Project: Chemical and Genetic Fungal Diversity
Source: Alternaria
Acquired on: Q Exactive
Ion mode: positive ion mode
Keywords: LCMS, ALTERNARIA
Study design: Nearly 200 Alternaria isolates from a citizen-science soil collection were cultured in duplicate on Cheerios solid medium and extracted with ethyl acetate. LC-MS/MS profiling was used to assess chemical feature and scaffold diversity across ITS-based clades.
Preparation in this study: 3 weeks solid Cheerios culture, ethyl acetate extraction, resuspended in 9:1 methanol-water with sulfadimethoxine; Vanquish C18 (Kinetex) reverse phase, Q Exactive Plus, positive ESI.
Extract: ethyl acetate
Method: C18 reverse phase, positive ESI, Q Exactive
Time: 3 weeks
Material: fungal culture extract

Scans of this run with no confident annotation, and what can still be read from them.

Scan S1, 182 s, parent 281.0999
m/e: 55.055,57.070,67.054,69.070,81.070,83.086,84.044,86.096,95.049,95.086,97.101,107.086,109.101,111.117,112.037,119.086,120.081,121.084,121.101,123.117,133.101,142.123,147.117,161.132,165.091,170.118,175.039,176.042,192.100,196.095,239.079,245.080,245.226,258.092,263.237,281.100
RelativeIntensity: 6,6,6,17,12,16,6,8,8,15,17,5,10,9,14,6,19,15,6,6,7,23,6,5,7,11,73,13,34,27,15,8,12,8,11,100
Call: Fragments with one fitting formula: 120.081 C8H10N+, 111.117 C8H15+, 109.101 C8H13+, 97.101 C7H13+, 95.086 C7H11+, 83.086 C6H11+, 81.070 C6H9+, 69.070 C5H9+. No formula scored well. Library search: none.

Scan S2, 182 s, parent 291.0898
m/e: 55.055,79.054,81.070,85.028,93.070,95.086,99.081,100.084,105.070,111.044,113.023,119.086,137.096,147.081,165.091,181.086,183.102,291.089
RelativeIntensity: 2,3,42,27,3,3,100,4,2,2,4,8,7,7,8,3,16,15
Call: Tentative composition C12H19O6S+. A better scan would help confirm this.

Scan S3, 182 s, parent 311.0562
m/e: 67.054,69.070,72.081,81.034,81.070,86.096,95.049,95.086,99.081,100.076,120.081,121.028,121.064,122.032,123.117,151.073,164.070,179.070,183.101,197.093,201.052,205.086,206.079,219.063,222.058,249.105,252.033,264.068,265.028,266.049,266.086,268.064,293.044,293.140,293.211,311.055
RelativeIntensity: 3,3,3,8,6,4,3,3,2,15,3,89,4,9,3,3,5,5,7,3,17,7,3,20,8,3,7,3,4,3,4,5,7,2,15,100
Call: Tentative composition C12H16NaO6S+. This ion alone may not settle the call.

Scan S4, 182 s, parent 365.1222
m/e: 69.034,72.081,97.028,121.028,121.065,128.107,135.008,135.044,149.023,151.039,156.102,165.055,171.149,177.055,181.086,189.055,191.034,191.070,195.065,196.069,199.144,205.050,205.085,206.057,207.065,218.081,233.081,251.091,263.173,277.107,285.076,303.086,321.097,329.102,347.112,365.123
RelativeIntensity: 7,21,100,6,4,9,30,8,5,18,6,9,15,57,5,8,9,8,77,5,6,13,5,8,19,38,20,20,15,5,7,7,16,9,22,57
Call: Neutral losses: H2O to 347.112, C5H8O4 to 233.081. Likely formula C18H20O8 ([M+H]+, ion C18H21O8+).

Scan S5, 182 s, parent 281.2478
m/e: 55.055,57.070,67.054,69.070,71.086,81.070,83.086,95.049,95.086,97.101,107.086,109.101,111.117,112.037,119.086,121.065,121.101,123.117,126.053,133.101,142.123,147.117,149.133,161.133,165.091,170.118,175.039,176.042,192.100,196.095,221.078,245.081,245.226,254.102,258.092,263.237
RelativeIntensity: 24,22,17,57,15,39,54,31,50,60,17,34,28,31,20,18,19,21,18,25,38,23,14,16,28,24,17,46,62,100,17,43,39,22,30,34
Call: Neutral losses: H2O to 263.237, 2 H2O to 245.226. Fragments with one fitting formula: 111.117 C8H15+, 109.101 C8H13+, 97.101 C7H13+, 95.086 C7H11+, 95.049 C6H7O+, 83.086 C6H11+, 81.070 C6H9+, 69.070 C5H9+. No formula scored well. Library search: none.

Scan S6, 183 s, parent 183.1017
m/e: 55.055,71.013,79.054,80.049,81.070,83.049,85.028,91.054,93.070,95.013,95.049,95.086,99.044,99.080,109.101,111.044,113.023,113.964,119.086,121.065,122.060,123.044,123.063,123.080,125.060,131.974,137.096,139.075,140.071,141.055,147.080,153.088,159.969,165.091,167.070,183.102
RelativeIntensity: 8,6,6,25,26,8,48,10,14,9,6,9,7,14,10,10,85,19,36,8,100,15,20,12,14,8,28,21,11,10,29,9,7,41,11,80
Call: Neutral losses: H2O to 165.091, 2 H2O to 147.080, CH2O2 to 137.096, CH2O2 + H2O to 119.086. Likely formula C10H14O3 ([M+H]+, ion C10H15O3+).

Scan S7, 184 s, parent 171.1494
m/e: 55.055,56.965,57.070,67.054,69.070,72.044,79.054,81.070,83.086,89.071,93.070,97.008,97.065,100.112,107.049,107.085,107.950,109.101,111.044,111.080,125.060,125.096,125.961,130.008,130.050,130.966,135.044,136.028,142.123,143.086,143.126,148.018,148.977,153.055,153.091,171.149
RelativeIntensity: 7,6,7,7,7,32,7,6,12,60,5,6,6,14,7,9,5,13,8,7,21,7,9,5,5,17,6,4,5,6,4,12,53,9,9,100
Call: Tentatively 3-Cyclohexyl-1,1-dimethylurea, CN(C)C(=O)NC1CCCCC1 or a related isomer (C9H18N2O, [M+H]+).
Chance of each structure for C9H18N2O [M+H]+: 46% 3-Cyclohexyl-1,1-dimethylurea, CN(C)C(=O)NC1CCCCC1; 54% none of these

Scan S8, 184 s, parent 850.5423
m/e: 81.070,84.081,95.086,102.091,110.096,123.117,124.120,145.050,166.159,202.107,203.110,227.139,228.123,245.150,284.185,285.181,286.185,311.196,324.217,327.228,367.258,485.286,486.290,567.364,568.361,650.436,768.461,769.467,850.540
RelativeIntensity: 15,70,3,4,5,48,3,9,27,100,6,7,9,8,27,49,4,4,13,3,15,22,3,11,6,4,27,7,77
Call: Fragments with one fitting formula: 166.159 C11H20N+, 145.050 C6H9O4+, 123.117 C9H15+, 110.096 C7H12N+, 84.081 C5H10N+, 81.070 C6H9+. No formula scored well. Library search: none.

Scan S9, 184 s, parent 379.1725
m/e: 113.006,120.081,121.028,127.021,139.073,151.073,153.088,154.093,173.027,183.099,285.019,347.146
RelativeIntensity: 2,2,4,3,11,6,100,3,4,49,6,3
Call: No formula scored well. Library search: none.

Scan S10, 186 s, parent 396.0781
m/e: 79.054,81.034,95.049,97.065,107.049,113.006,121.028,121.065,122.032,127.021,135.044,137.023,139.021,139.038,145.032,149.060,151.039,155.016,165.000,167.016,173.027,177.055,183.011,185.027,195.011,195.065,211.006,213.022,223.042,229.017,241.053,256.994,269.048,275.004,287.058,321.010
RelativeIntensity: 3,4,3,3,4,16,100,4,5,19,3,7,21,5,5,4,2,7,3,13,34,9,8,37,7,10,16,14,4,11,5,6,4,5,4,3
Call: Reads as calcium adduct ion (CaC16H22NO6S+).

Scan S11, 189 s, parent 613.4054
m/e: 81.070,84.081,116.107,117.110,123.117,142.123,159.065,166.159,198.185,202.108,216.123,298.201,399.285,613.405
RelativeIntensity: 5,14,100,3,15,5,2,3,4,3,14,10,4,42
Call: Assigned ions: 123.117 C9H15+, 116.107 C6H14NO+. Likely formula C32H56N2O9 ([M+H]+, ion C32H57N2O9+).

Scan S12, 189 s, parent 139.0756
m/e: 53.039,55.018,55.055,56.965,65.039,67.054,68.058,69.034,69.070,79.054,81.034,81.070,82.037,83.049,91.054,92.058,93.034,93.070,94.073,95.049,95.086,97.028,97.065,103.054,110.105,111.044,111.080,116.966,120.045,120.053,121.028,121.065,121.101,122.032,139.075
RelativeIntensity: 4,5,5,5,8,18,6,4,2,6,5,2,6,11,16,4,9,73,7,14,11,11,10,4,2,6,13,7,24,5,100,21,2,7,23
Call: Neutral losses: H2O to 121.065, CO to 111.080, CO2 to 95.086, CH2O2 to 93.070. Composition C8H11O2+; not identified further. Possibly formed in the source.

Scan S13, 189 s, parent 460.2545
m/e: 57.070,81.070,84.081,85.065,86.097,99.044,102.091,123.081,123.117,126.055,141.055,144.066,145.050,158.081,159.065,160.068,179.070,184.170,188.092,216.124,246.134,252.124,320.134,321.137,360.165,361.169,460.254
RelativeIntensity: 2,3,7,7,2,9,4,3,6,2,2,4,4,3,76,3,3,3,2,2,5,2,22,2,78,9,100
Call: Fragments: 360.165 C16H26NO8+, 320.134 C13H22NO8+, 159.065 C7H11O4+, 99.044 C5H7O2+. Likely formula C22H37NO9 ([M+H]+, ion C22H38NO9+).
Chance of each structure for C22H37NO9 [M+H]+: 18% COC(=O)CCC(=O)OCCOC(=O)CCC(=O)OCCN1C(C)(C)CC(O)CC1(C)C (in silico); 82% none of these

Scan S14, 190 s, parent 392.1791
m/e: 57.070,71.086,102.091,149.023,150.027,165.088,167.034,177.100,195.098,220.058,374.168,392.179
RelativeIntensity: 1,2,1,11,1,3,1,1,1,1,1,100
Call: Likely formula C17H27N3O6 ([M+Na]+, ion C17H27N3NaO6+). This ion alone may not settle the call.

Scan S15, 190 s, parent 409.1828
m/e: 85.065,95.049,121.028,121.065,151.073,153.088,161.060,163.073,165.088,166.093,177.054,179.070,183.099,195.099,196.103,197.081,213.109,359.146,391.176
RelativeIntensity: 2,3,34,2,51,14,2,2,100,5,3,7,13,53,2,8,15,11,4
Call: Formula candidates: C19H30NaO8+ 0.29. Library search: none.

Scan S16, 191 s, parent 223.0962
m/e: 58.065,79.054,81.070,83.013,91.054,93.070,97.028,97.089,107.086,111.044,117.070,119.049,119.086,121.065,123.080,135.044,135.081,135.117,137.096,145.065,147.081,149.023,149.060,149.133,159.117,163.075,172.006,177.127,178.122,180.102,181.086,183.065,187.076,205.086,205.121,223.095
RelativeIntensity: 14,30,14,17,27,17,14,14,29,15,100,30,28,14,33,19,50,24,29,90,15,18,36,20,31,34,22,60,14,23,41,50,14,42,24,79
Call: Neutral losses: H2O to 205.086, C2H2O to 181.086, C2H4O2 to 163.075, C3H2O3 to 137.096. Fragments with one fitting formula: 137.096 C9H13O+, 135.081 C9H11O+, 123.080 C8H11O+, 119.086 C9H11+, 117.070 C9H9+, 107.086 C8H11+, 91.054 C7H7+, 79.054 C6H7+. No formula scored well. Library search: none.
